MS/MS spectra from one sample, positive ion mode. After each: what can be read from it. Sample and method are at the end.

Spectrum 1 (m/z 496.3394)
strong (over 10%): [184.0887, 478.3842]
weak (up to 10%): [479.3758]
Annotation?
Best ion formula, uncertain: C24H51NO7P+. Much of the strong signal is not assigned to this ion. Elutes at 86.7 min. Energy setting: 35.

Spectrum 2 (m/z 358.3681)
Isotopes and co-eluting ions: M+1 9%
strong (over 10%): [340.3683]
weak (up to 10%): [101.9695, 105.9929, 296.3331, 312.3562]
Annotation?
Best ion formula, uncertain: C22H48NO2+. Much of the strong signal is not assigned to this ion. Elutes at 86.7 min. Energy setting: 35.

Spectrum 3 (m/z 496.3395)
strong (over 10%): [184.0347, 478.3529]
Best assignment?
Best ion formula, uncertain: C24H51NO7P+. This scan alone may not settle the call. Much of the strong signal is not assigned to this ion. Elutes at 86.7 min. Energy setting: 35.

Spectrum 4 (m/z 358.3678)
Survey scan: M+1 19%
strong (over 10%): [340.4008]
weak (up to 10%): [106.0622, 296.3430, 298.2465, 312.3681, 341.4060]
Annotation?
Best ion formula, uncertain: C22H48NO2+. Much of the strong signal is not assigned to this ion. Elutes at 86.8 min. Energy setting: 35.

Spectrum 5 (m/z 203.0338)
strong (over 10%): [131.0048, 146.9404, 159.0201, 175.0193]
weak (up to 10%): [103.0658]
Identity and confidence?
The ion is C11H7O4+. This scan alone may not settle the call. Much of the strong signal is not assigned to this ion. Elutes at 87.0 min. Energy setting: 35.

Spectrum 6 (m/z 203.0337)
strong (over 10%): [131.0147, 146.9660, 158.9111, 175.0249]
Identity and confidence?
The ion is C11H7O4+. This scan alone may not settle the call. Much of the strong signal is not assigned to this ion. Elutes at 87.0 min. Energy setting: 35.

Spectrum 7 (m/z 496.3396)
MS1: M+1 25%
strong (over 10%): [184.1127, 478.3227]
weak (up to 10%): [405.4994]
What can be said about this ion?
Best ion formula, uncertain: C24H51NO7P+. This scan alone may not settle the call. Elutes at 87.1 min. Energy setting: 35.

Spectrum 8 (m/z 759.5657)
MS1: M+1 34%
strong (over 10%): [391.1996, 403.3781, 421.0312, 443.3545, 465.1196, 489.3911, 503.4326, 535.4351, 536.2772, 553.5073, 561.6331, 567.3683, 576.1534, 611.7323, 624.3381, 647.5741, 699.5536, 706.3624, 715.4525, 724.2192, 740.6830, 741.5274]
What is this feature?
Formula candidates: C41H80N2O8P+ (score 0.10, explains 48%). Elutes at 87.1 min. Energy setting: 35.

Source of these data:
Listed for the study as a whole: Petroselinum crispum, blank sample
Mass spectrometer: LTQ-FT (Thermo Fisher Scientific)
Sample metadata: cultivar: Paramount; tissue: shoot; organism: Petroselinum crispum; treatment: greenhouse grown, 15N labeled
Study: LC-MS analysis of parsley
